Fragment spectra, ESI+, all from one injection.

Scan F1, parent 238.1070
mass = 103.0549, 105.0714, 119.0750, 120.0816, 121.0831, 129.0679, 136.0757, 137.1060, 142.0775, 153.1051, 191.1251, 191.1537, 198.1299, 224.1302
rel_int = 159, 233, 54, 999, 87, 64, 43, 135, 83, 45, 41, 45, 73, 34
C12H16NO4+; most likely C12H15NO4 as [M+H]+. No structure assigned. Likely class: Carboxylic acids and derivatives. Confidence 0.88. It comes off at 3.0 min.

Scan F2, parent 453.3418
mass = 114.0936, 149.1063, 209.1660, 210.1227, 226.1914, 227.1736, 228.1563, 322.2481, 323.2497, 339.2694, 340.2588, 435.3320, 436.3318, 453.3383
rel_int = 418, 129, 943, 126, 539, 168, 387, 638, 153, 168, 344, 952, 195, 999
Precursor loses H2O to 435.3320. Formula candidates: C24H45N4O4+, score 0.23. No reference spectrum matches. It comes off at 3.1 min.

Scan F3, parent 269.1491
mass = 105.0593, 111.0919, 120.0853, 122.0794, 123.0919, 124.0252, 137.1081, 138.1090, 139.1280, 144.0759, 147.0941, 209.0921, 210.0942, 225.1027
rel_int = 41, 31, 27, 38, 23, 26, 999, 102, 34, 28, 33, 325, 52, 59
Precursor loses C5H8O4 to 137.1081. Small ions: 137.1081 C8H13N2+. Formula candidates: C13H21N2O4+, score 0.22. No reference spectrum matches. It comes off at 3.1 min.

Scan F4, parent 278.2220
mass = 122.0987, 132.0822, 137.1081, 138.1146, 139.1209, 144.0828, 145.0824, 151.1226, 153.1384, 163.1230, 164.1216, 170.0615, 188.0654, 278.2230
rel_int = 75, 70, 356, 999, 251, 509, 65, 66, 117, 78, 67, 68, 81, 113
Small ions: 137.1081 C8H13N2+, 132.0822 C9H10N+. No formula scored well. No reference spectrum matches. It comes off at 3.2 min.

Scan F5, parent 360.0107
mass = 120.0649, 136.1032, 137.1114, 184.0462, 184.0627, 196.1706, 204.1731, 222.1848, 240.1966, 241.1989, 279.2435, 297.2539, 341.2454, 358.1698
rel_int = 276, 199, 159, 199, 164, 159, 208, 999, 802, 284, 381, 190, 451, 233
Small ions: 120.0649 C4H10NO3+. No formula scored well. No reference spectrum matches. It comes off at 3.2 min.

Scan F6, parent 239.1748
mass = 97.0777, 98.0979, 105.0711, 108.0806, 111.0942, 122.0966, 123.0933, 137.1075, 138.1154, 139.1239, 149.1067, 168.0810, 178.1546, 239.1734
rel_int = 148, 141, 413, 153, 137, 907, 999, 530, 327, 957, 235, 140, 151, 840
Small ions: 139.1239 C8H15N2+, 122.0966 C8H12N+, 105.0711 C8H9+, 98.0979 C6H12N+. Formula candidates: C13H23N2O2+, score 0.50. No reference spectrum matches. It comes off at 3.2 min.

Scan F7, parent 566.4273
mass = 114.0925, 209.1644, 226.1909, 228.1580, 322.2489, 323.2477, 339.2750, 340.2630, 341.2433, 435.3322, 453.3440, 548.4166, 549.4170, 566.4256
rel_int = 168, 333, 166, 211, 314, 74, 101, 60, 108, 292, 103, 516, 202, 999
Precursor loses H2O to 548.4166. Main product ions: 548.4166 C30H54N5O4+, 209.1644 C12H21N2O+. [M+H]+ of C30H55N5O5; best candidate, uncertain: O=C1CCCCCNC(=O)CCCCCNC(=O)CCCCCNC(=O)CCCCCNC(=O)CCCCCN1. Confidence 0.56. It comes off at 3.3 min.
Ranked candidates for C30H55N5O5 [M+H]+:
  O=C1CCCCCNC(=O)CCCCCNC(=O)CCCCCNC(=O)CCCCCNC(=O)CCCCCN1 0.56
  none of these 0.44

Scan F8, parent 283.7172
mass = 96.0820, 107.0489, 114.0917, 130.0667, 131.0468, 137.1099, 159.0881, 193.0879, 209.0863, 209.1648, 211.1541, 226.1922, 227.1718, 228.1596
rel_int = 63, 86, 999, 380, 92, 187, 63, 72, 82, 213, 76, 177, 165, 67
No formula scored well. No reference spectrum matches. It comes off at 3.3 min.

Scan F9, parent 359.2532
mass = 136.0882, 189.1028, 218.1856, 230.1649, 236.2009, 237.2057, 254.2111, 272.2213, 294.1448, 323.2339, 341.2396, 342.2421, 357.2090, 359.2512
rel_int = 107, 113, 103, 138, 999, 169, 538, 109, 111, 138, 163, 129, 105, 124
Precursor loses 2 H2O to 323.2339. Assigned ions: 323.2339 C18H31N2O3+, 272.2213 C15H30NO3+, 254.2111 C15H28NO2+, 236.2009 C15H26NO+, 189.1028 C11H13N2O+. Best ion formula, uncertain: C18H35N2O5+. Confidence 0.54. It comes off at 3.3 min.
Ranked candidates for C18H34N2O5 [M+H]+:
  2-amino-N-(3,10-dioxopentadecyl)-N,3-dihydroxypropanamide, CCCCCC(=O)CCCCCCC(=O)CCN(O)C(=O)C(N)CO 0.17
  none of these 0.83

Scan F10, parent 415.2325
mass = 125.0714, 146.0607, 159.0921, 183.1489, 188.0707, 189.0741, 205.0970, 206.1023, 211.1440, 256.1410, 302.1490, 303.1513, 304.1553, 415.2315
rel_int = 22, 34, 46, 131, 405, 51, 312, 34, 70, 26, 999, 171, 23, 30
Tentatively CCC(C)C(N)C(=O)N1CCCC1C(=O)NC(Cc1c[nH]c2ccccc12)C(=O)O or a related isomer (C22H30N4O4, [M+H]+). Likely class: Carboxylic acids and derivatives. Confidence 0.52. It comes off at 3.3 min.
Ranked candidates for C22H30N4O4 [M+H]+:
  CCC(C)C(N)C(=O)N1CCCC1C(=O)NC(Cc1c[nH]c2ccccc12)C(=O)O 0.24
  CC(C)CC(N)C(=O)N1CCCC1C(=O)NC(Cc1c[nH]c2ccccc12)C(=O)O 0.16
  none of these 0.60

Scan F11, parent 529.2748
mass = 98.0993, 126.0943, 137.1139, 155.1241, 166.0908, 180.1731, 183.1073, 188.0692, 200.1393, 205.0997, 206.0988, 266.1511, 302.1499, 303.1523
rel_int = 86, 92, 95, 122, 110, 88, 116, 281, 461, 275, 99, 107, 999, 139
C26H37N6O6+; most likely C26H36N6O6 as [M+H]+. No structure assigned. This scan alone may not settle the call. Confidence 0.93. It comes off at 3.4 min.
Ranked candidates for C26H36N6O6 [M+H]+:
  CCC(C)C(NC(=O)C(N)CC(N)=O)C(=O)N1CCCC1C(=O)NC(Cc1c[nH]c2ccccc12)C(=O)O (in silico) 0.12
  CC(C)CC(NC(=O)C(N)CC(N)=O)C(=O)N1CCCC1C(=O)NC(Cc1c[nH]c2ccccc12)C(=O)O (in silico) 0.04
  none of these 0.84

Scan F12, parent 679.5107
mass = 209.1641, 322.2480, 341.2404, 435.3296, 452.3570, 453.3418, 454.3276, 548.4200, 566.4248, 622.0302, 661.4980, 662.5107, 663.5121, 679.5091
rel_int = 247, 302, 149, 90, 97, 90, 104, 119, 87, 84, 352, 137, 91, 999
Assigned ions: 661.4980 C36H65N6O5+, 566.4248 C30H56N5O5+, 454.3276 C24H44N3O5+, 435.3296 C19H43N6O5+, 341.2404 C13H33N4O6+. Best ion formula, uncertain: C36H67N6O6+. Confidence 0.81. It comes off at 3.5 min.

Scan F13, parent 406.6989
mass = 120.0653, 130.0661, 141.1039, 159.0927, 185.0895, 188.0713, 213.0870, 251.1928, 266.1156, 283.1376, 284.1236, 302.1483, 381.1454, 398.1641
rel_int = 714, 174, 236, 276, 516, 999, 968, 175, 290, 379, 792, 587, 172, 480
Small ions: 141.1039 C7H13N2O+, 130.0661 C9H8N+, 120.0653 C4H10NO3+. Possible markers: 130.0661 (indole methylene). No formula scored well. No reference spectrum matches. It comes off at 3.5 min.

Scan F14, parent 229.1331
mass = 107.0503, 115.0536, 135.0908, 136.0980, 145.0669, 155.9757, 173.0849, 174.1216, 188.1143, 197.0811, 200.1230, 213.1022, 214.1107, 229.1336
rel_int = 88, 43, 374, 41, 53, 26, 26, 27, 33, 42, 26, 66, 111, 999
C14H17N2O+; most likely C14H16N2O as [M+H]+. No structure assigned. Confidence 0.79. It comes off at 3.5 min.

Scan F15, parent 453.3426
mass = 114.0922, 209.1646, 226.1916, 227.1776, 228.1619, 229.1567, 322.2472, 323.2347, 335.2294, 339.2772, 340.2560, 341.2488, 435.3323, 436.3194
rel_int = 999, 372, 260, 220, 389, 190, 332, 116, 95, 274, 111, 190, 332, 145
Precursor loses NH3 to 436.3194, H2O to 435.3323. Best ion formula, uncertain: C24H45N4O4+. Confidence 0.78. It comes off at 3.7 min.

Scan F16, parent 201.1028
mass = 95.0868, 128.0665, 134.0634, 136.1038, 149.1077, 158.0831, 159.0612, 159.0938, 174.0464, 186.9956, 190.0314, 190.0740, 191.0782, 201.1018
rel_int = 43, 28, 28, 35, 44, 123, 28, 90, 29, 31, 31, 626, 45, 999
Precursor loses C2H2O to 159.0938. Small ions: 95.0868 C7H11+. No formula scored well. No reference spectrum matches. It comes off at 3.7 min.

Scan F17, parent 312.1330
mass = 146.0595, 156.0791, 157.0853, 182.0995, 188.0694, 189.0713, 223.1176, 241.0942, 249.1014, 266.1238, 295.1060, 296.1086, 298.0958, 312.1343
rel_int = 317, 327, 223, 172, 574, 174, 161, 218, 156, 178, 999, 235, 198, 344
Precursor loses NH3 to 295.1060. Best ion formula, uncertain: C17H18N3O3+. Confidence 0.66. It comes off at 3.7 min.

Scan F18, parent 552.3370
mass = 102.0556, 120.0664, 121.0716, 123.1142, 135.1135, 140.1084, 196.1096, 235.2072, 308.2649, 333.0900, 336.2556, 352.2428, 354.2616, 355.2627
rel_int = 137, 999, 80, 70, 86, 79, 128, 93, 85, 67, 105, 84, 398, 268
Best ion formula, uncertain: C26H50NO11+. This scan alone may not settle the call. Confidence 0.78. It comes off at 3.7 min.

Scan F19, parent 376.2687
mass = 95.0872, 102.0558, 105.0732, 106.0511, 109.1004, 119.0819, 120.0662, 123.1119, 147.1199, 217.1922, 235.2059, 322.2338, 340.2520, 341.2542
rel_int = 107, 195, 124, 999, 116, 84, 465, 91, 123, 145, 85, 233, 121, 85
Assigned ions: 120.0662 C4H10NO3+, 106.0511 C3H8NO3+. Best ion formula, uncertain: C19H38NO6+. Confidence 0.55. It comes off at 3.9 min.

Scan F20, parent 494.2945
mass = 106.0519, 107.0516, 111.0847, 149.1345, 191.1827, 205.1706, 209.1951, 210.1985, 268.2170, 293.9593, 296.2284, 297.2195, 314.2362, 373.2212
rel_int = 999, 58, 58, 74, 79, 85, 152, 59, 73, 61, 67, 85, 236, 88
Best ion formula, uncertain: C23H44NO10+. This scan alone may not settle the call. Some main peaks are unassigned, so the spectrum may be mixed. It comes off at 3.9 min.

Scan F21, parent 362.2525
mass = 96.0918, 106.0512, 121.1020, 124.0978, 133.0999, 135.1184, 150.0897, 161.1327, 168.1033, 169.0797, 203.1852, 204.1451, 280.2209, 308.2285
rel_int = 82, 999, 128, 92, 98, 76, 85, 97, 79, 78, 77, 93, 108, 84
Best ion formula, uncertain: C18H36NO6+. This scan alone may not settle the call. Confidence 0.90. It comes off at 4.0 min.
Ranked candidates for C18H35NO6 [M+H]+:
  Broussonetine F, O=C(CCCCO)CCCCCCCC(O)C1NC(CO)C(O)C1O 0.11
  Broussonetine E, O=C(CCCO)CCCCCCCCC(O)C1NC(CO)C(O)C1O 0.03
  none of these 0.86

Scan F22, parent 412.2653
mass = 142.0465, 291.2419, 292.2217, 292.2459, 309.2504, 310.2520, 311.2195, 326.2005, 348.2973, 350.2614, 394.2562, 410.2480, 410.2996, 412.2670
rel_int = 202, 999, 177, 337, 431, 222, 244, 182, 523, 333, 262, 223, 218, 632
Precursor loses H2O to 394.2562. Composition C20H39NNaO6+; not identified further. Another ion of the same compound would help confirm this. It comes off at 4.1 min.

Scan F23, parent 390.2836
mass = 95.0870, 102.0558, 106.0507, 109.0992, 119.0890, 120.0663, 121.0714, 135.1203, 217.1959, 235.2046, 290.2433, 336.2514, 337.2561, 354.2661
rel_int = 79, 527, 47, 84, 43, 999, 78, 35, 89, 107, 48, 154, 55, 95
Precursor loses 3 H2O to 336.2514. Assigned ions: 354.2661 C20H36NO4+, 120.0663 C4H10NO3+, 106.0507 C3H8NO3+, 102.0558 C4H8NO2+, 95.0870 C7H11+. C20H40NO6+; most likely C20H39NO6 as [M+H]+. No structure assigned. Confidence 0.85. It comes off at 4.1 min.

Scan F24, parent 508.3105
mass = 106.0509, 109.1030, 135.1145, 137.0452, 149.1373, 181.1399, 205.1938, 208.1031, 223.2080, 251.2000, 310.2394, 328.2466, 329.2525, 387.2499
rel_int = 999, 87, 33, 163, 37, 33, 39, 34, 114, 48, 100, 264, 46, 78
Precursor loses C6H12O6 to 328.2466. Best ion formula, uncertain: C24H46NO10+. This scan alone may not settle the call. Confidence 0.83. It comes off at 4.1 min.
Ranked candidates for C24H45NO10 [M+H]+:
  Broussonetine A, O=C(CCCO)CCCCCCCCCC1NC(CO)C(O)C1OC1OC(CO)C(O)C(O)C1O 0.14
  Broussonetine B, O=C(CCCCO)CCCCCCCCC1NC(CO)C(O)C1OC1OC(CO)C(O)C(O)C1O 0.13
  O=C(O)CC(CCCCCCCCCC1CCC(O)C(CO)N1)OC1OC(CO)C(O)C(O)C1O 0.03
  none of these 0.70

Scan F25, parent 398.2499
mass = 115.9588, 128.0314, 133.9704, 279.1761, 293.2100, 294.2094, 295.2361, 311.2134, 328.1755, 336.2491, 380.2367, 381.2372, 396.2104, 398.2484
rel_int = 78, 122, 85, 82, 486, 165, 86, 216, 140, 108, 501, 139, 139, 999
Composition C19H37NNaO6+; not identified further. Another ion of the same compound would help confirm this. It comes off at 4.2 min.

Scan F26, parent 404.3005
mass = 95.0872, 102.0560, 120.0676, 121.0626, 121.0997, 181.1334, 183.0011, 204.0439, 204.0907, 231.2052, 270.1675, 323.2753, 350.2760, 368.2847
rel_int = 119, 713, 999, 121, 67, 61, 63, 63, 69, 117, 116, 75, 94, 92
Small ions: 102.0560 C4H8NO2+, 95.0872 C7H11+. No formula scored well. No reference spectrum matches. It comes off at 4.2 min.

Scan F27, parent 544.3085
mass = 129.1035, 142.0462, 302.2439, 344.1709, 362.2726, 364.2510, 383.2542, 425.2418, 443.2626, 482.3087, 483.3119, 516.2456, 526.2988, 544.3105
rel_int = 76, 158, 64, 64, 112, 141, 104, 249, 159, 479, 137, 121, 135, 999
Precursor loses H2O to 526.2988. Small ions: 129.1035 C6H13N2O+. No formula scored well. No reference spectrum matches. It comes off at 4.2 min.

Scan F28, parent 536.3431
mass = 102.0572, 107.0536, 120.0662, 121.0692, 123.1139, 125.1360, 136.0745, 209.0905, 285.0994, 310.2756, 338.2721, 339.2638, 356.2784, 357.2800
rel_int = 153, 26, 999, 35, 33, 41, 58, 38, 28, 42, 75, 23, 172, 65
Precursor loses C6H12O6 to 356.2784. C26H50NO10+; most likely C26H49NO10 as [M+H]+. No structure assigned. Confidence 0.72. It comes off at 4.5 min.

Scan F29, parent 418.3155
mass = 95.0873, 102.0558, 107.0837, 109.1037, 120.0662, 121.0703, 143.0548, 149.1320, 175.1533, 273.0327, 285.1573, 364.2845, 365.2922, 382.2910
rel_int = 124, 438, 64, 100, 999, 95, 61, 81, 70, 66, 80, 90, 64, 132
Peaks explained: 120.0662 C4H10NO3+, 102.0558 C4H8NO2+. Tentatively 2-(9,10-dihydroxyoctadecanoylamino)-3-hydroxybutanoic acid, CCCCCCCCC(O)C(O)CCCCCCCC(=O)NC(C(=O)O)C(C)O or a related isomer (C22H43NO6, [M+H]+). Likely class: Carboxylic acids and derivatives. Confidence 0.69. It comes off at 4.5 min.
Ranked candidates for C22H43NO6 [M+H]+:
  2-(9,10-dihydroxyoctadecanoylamino)-3-hydroxybutanoic acid, CCCCCCCCC(O)C(O)CCCCCCCC(=O)NC(C(=O)O)C(C)O 0.69
  none of these 0.31

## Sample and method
Organism: Bacillus subtilis
Mass spectrometer: maXis
Sample metadata: strain: EA-CB0015; genotype: morphotype S
Project: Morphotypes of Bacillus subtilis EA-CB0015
